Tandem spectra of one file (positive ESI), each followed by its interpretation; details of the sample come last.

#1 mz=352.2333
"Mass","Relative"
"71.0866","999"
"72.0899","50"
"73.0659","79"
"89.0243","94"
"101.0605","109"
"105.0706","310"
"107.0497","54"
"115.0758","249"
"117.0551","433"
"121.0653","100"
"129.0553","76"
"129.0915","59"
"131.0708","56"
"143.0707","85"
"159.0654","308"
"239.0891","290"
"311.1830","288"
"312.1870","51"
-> Low-mass fragments fit 131.0708 C6H11O3+, 129.0915 C7H13O2+, 129.0553 C6H9O3+, 121.0653 C8H9O+, 117.0551 C5H9O3+, 115.0758 C6H11O2+, 107.0497 C7H7O+, 105.0706 C8H9+, 101.0605 C5H9O2+, 89.0243 C3H5O3+. Formula: undetermined. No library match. RT 11.1 min.

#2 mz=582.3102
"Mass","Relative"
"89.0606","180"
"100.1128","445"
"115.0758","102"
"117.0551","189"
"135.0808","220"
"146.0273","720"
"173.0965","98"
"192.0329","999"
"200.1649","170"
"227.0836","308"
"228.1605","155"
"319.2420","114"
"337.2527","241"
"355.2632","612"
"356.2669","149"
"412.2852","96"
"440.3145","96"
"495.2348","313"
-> Low-mass fragments fit 135.0808 C9H11O+, 117.0551 C5H9O3+, 115.0758 C6H11O2+, 100.1128 C6H14N+, 89.0606 C4H9O2+. Often a marker: 89.0606 (polyethylene glycol unit); isomers are possible. Formula: undetermined. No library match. RT 11.1 min.

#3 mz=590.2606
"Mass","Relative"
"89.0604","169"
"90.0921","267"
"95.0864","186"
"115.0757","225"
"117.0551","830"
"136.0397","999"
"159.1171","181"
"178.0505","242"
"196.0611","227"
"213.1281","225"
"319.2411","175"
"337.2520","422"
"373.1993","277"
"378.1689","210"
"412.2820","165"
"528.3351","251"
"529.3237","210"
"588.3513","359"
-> Low-mass fragments fit 159.1171 C12H15+, 117.0551 C5H9O3+, 115.0757 C6H11O2+, 95.0864 C7H11+, 90.0921 C4H12NO+, 89.0604 C4H9O2+. Often a marker: 89.0604 (polyethylene glycol unit); isomers are possible. Formula: undetermined. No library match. RT 11.1 min.

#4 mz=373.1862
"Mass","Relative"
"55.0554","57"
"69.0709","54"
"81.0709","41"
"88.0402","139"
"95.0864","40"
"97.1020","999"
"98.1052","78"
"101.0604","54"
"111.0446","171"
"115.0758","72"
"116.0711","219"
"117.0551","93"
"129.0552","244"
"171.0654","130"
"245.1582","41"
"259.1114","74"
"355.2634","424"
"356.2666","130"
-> Low-mass fragments fit 129.0552 C6H9O3+, 117.0551 C5H9O3+, 116.0711 C5H10NO2+, 115.0758 C6H11O2+, 111.0446 C6H7O2+, 101.0604 C5H9O2+, 97.1020 C7H13+, 88.0402 C3H6NO2+. Formula: undetermined. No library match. RT 11.2 min.

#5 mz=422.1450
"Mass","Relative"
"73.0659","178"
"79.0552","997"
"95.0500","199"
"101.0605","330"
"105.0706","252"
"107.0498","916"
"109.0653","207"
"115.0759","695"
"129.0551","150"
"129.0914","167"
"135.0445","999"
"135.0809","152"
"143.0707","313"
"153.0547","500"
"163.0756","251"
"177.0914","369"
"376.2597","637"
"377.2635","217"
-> Tentative formulas, best first: C20H24NO9+, score 0.57. Under C20H24NO9+: assigned ions: 177.0914 C11H13O2+, 163.0756 C10H11O2+, 153.0547 C8H9O3+, 135.0809 C9H11O+, 135.0445 C8H7O2+, 129.0914 C7H13O2+, 129.0551 C6H9O3+, 115.0759 C6H11O2+, 109.0653 C7H9O+, 107.0498 C7H7O+, 105.0706 C8H9+, 101.0605 C5H9O2+, 95.0500 C6H7O+, 79.0552 C6H7+, 73.0659 C4H9O+. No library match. RT 11.2 min.

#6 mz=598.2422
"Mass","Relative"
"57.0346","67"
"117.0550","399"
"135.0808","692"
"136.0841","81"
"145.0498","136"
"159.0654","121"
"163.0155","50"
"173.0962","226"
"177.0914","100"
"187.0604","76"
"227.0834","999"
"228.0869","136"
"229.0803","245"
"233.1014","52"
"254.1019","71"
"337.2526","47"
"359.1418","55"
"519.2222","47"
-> Low-mass fragments fit 135.0808 C9H11O+, 117.0550 C5H9O3+. Formula: undetermined. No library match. RT 11.2 min.

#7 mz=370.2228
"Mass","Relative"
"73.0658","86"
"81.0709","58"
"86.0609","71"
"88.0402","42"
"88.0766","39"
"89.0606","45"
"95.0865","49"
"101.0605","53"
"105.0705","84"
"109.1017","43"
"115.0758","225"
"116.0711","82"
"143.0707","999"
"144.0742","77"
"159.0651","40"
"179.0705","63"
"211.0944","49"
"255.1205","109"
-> Best ion formula, uncertain: C20H28N5O2+. The call may need more than this one scan. Some main peaks are unassigned, so the spectrum may be mixed. RT 11.3 min.

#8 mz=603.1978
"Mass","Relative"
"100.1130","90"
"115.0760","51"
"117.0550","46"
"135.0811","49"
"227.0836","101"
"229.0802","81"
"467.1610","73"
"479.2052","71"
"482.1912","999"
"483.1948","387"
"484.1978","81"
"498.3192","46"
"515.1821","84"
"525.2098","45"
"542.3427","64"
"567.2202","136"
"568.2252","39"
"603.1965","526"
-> Low-mass fragments fit 115.0760 C6H11O2+, 100.1130 C6H14N+. Formula: undetermined. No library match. RT 11.3 min.

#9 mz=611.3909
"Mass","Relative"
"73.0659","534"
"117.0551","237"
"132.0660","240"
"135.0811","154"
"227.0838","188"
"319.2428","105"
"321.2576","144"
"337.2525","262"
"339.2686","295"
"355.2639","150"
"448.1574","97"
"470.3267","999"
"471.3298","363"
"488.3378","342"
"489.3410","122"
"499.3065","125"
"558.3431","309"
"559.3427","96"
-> Low-mass fragments fit 135.0811 C9H11O+, 132.0660 C5H10NO3+, 117.0551 C5H9O3+. Formula: undetermined. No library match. RT 11.3 min.

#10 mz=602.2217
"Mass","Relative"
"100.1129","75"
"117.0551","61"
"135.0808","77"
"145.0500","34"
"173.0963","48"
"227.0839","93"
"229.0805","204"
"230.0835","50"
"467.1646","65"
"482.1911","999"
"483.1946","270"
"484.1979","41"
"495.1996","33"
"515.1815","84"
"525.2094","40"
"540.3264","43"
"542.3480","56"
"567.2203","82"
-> Low-mass fragments fit 135.0808 C9H11O+, 117.0551 C5H9O3+, 100.1129 C6H14N+. Formula: undetermined. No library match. RT 11.3 min.

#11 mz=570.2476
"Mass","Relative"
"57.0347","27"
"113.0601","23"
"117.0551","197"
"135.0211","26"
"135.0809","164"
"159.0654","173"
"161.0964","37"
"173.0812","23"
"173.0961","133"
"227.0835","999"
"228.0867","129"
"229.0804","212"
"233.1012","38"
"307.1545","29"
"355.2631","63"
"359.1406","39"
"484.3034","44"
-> Low-mass fragments fit 135.0809 C9H11O+, 117.0551 C5H9O3+. Formula: undetermined. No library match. RT 11.3 min.

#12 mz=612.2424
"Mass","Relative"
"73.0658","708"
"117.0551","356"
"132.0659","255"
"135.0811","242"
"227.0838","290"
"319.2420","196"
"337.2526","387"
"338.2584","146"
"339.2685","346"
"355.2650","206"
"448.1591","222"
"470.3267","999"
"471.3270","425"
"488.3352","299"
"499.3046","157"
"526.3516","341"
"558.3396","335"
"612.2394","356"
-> Low-mass fragments fit 135.0811 C9H11O+, 132.0659 C5H10NO3+, 117.0551 C5H9O3+. Formula: undetermined. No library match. RT 11.3 min.

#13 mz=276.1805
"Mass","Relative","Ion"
"55.0554","200",""
"59.0502","233","C3H7O+"
"69.0709","204","C5H9+"
"73.0658","225","C4H9O+"
"83.0864","434","C6H11+"
"93.0707","566","C7H9+"
"97.0657","181","C6H9O+"
"97.1020","999","C7H13+"
"105.0705","542","C8H9+"
"111.0810","554","C7H11O+"
"115.0759","234","C6H11O2+"
"117.0551","186","C5H9O3+"
"129.0552","186","C6H9O3+"
"129.0914","552","C7H13O2+"
"139.0758","999","C8H11O2+"
"157.0863","302","C8H13O3+"
"180.1070","236",""
"219.1741","226",""
-> Best ion formula, uncertain: C13H26NO5+. (p = 0.80). RT 11.4 min.

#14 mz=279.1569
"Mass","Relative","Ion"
"57.0711","254",""
"59.0503","782","C3H7O+"
"73.0659","237","C4H9O+"
"81.0708","291","C6H9+"
"95.0862","405","C7H11+"
"105.0705","721","C8H9+"
"107.0862","262","C8H11+"
"109.1014","333","C8H13+"
"135.0807","259","C9H11O+"
"135.1167","214","C10H15+"
"149.0236","628",""
"161.1318","226",""
"181.0838","758","C8H14NaO3+ (loss of C6H10O)"
"181.1031","559",""
"203.1803","231",""
"219.1747","803",""
"237.0124","302",""
"279.1570","999","C14H24NaO4+ (precursor)"
-> C14H24NaO4+; most likely C14H24O4 as [M+Na]+. No structure assigned. Another ion of the same compound would help confirm this. (p = 0.88). RT 11.4 min.

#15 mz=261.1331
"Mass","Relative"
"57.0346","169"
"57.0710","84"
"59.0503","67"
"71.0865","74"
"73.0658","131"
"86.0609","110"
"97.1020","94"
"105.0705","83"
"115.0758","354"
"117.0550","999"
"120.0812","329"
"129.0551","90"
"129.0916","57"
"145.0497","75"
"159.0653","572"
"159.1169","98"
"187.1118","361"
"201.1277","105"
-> Mass differences fit C6H10O4 to 115.0758. Low-mass fragments fit 129.0916 C7H13O2+, 129.0551 C6H9O3+, 120.0812 C8H10N+, 117.0550 C5H9O3+, 115.0758 C6H11O2+, 105.0705 C8H9+, 97.1020 C7H13+, 86.0609 C4H8NO+, 73.0658 C4H9O+. Often a marker: 120.0812 (phenylalanine immonium); isomers are possible. Formula: undetermined. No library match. RT 11.4 min.

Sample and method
Sample origin: Fusarium fujikuroi
Mass spectrometer: Q Exactive
Material: culture extract
Medium: high-nitrogen ICI medium (60 mM NH4NO3)
Treatment: unconditioned medium control
Title: Fusarium
